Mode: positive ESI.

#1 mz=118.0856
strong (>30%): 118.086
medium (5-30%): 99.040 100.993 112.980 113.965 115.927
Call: Best ion formula, uncertain: C5H12NO2+. A better scan would help confirm this. RT = 161 s

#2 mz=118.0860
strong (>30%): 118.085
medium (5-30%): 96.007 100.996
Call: Best ion formula, uncertain: C5H12NO2+. RT = 138 s

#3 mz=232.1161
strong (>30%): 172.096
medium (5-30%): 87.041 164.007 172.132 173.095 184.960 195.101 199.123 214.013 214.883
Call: C10H18NO5+; most likely C10H17NO5 as [M+H]+. No structure assigned. A better scan would help confirm this. RT = 152 s.
Fragment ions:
172.096 C8H14NO3+
Possible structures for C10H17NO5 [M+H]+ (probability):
2-[acetyl(2-acetyloxyethyl)amino]ethyl acetate, CC(=O)OCCN(CCOC(C)=O)C(C)=O: 0.28
something else: 0.72

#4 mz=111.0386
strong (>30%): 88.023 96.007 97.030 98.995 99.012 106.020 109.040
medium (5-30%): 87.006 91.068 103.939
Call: No confident formula. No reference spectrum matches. RT = 166 s

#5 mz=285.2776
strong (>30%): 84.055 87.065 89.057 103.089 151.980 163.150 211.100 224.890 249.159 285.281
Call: Best ion formula, uncertain: C18H37O2+. A better scan would help confirm this. Much of the strong signal is not assigned to this ion. RT = 161 s

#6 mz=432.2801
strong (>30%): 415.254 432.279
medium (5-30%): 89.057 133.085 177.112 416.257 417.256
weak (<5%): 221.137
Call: [M+NH4]+ of C18H38O10, probably Nonaethylene glycol, OCCOCCOCCOCCOCCOCCOCCOCCOCCO. Class: Organooxygen compounds. RT = 157 s.
Fragment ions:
432.279 C18H42NO10+ precursor
415.254 C18H39O10+
221.137 C10H21O5+ (piece *CCOCCOCCOCCOCCO)
177.112 C8H17O4+ (piece *CCOCCOCCOCCO)
133.085 C6H13O3+ (piece *CCOCCOCCO)
Possible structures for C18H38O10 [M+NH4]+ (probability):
Nonaethylene glycol, OCCOCCOCCOCCOCCOCCOCCOCCOCCO: 0.85
something else: 0.15

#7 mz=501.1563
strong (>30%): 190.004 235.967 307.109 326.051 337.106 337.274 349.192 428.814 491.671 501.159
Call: Best ion formula, uncertain: C20H30NaO13+. This ion alone may not settle the call. Much of the strong signal is not assigned to this ion. RT = 144 s

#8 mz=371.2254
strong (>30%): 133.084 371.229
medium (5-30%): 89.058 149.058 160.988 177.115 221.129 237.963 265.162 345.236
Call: Best ion formula, uncertain: C16H35O9+. RT = 146 s

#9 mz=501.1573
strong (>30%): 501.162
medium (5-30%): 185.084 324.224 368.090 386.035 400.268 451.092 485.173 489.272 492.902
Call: Best ion formula, uncertain: C20H30NaO13+. This ion alone may not settle the call. Much of the strong signal is not assigned to this ion. RT = 142 s

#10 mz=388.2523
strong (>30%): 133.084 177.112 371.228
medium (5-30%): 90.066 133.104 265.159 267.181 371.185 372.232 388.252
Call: Likely Octaethylene glycol, OCCOCCOCCOCCOCCOCCOCCOCCO or a close isomer (C16H34O9, [M+NH4]+). Much of the strong signal is not assigned to this ion. RT = 144 s

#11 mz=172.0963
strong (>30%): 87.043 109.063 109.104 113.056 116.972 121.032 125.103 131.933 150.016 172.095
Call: Best ion formula, uncertain: C8H14NO3+. This ion alone may not settle the call. Much of the strong signal is not assigned to this ion. RT = 142 s

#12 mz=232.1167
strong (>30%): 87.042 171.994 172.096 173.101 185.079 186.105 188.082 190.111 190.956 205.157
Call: Best ion formula, uncertain: C10H18NO5+. A better scan would help confirm this. Much of the strong signal is not assigned to this ion. RT = 159 s

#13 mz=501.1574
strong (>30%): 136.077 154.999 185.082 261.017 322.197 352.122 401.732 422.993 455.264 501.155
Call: Composition C20H30NaO13+; not identified further. This ion alone may not settle the call. Much of the strong signal is not assigned to this ion. RT = 138 s

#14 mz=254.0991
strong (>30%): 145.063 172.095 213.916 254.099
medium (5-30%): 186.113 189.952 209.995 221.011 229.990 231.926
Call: Best ion formula, uncertain: C10H17NNaO5+. This ion alone may not settle the call. RT = 144 s

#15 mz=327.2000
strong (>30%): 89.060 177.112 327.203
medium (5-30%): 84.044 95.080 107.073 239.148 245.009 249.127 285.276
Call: [M+H]+ of C14H30O8; best candidate, uncertain: heptaethylene glycol, OCCOCCOCCOCCOCCOCCOCCO. Much of the strong signal is not assigned to this ion. RT = 135 s

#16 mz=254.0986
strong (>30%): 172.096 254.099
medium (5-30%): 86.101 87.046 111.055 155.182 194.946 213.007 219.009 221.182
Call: Best ion formula, uncertain: C10H17NNaO5+. This ion alone may not settle the call. Much of the strong signal is not assigned to this ion. RT = 141 s

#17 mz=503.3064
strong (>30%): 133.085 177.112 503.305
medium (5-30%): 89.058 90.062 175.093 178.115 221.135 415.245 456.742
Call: [M+H]+ of C22H46O12, probably undecaethylene glycol, OCCOCCOCCOCCOCCOCCOCCOCCOCCOCCOCCO. RT = 170 s

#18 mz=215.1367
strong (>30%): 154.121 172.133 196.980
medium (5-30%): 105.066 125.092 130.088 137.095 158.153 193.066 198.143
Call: No confident formula. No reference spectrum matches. RT = 159 s

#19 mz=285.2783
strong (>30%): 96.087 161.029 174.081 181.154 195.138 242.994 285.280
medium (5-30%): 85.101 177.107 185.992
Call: Composition C18H37O2+; not identified further. A better scan would help confirm this. Much of the strong signal is not assigned to this ion. RT = 147 s

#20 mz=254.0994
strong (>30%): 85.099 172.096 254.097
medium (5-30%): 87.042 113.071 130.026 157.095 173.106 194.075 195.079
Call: Best ion formula, uncertain: C10H17NNaO5+. This ion alone may not settle the call. RT = 142 s

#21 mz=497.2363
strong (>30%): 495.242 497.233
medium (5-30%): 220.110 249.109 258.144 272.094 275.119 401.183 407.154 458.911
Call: Best ion formula, uncertain: C20H42KO11+. This ion alone may not settle the call. RT = 166 s

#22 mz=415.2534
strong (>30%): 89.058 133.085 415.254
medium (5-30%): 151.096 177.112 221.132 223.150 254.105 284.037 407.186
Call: [M+H]+ of C18H38O10; a weak lead is Nonaethylene glycol, OCCOCCOCCOCCOCCOCCOCCOCCOCCO or something close to it. RT = 154 s

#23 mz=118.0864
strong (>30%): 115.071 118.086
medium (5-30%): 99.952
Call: Composition C5H12NO2+; not identified further. A better scan would help confirm this. RT = 143 s

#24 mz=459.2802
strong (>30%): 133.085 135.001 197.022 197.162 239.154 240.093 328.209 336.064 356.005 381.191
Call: Composition C20H43O11+; not identified further. A better scan would help confirm this. Much of the strong signal is not assigned to this ion. RT = 170 s

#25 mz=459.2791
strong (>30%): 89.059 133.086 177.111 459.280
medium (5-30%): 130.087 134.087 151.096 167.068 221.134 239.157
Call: [M+H]+ of C20H42O11, probably decaethylene glycol, OCCOCCOCCOCCOCCOCCOCCOCCOCCOCCO. RT = 164 s

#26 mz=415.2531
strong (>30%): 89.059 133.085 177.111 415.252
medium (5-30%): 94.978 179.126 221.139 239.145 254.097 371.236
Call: [M+H]+ of C18H38O10, probably Nonaethylene glycol, OCCOCCOCCOCCOCCOCCOCCOCCOCCO. RT = 157 s

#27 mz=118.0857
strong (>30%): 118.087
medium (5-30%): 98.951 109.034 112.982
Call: Composition C5H12NO2+; not identified further. A better scan would help confirm this. RT = 155 s

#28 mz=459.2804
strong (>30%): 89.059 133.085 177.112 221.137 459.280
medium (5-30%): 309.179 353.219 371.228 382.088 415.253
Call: [M+H]+ of C20H42O11, probably decaethylene glycol, OCCOCCOCCOCCOCCOCCOCCOCCOCCOCCO. Class: Organooxygen compounds. RT = 163 s.
Fragment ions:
459.280 C20H43O11+ precursor
415.253 C18H39O10+
371.228 C16H35O9+ (piece *OCCOCCOCCOCCOCCOCCOCCOCCO)
353.219 C16H33O8+ (piece *CCOCCOCCOCCOCCOCCOCCOCCO)
221.137 C10H21O5+ (piece *CCOCCOCCOCCOCCO)
177.112 C8H17O4+ (piece *CCOCCOCCOCCO)
133.085 C6H13O3+ (piece *CCOCCOCCO)
89.059 C4H9O2+ (piece *CCOCCO)
Possible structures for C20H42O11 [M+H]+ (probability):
decaethylene glycol, OCCOCCOCCOCCOCCOCCOCCOCCOCCOCCO: 0.83
CCOC(O)COCCOCCOCCOCCOCCOCCOCCOCCO: 0.05
COC(COCCOCCOCCOCCOCCOCCOCCOCCO)OC: 0.03
something else: 0.09

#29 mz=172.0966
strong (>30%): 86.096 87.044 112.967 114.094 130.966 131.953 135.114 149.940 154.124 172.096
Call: Best ion formula, uncertain: C8H14NO3+. RT = 159 s

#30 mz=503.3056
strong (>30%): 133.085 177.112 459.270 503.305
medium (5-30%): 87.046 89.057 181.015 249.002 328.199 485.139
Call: [M+H]+ of C22H46O12, probably undecaethylene glycol, OCCOCCOCCOCCOCCOCCOCCOCCOCCOCCOCCO. Much of the strong signal is not assigned to this ion. RT = 169 s

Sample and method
Organism: Homo sapiens
Acquired on: maXis
Sample metadata: time: week 0; method: C18 positive ESI, maXis Q-TOF; treatment: personal products before study; material: skin swab, Face; clinical group: healthy
Study: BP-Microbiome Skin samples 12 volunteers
